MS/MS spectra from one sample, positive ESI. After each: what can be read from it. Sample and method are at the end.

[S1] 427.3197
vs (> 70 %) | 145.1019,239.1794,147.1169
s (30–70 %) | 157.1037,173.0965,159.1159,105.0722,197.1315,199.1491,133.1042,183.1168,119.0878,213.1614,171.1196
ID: Best ion formula, uncertain: C28H43O3+. This scan alone may not settle the call. RT 449 s.

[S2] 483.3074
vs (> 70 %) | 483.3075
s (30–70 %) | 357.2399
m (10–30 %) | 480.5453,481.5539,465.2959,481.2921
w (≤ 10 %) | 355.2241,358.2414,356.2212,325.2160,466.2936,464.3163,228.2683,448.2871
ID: Best ion formula, uncertain: C28H44NaO5+. This scan alone may not settle the call. RT 450 s.

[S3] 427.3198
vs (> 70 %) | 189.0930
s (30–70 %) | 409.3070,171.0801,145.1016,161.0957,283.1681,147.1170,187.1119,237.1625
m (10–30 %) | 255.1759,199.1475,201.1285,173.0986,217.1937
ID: Best ion formula, uncertain: C28H43O3+. Estimated probability 0.83. RT 454 s.
Peaks: 145.1016: C11H13+; 147.1170: C11H15+; 161.0957: C11H13O+; 171.0801: C12H11O+; 187.1119: C13H15O+; 189.0930: C12H13O2+; 199.1475: C15H19+; 201.1285: C14H17O+; 255.1759: C18H23O+

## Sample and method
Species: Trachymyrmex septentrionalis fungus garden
MS platform: maXis
Run details: method: C18 reversed phase, ESI positive, maXis Q-TOF; material: fungus garden; extract: dichloromethane:methanol 2:1
Dataset: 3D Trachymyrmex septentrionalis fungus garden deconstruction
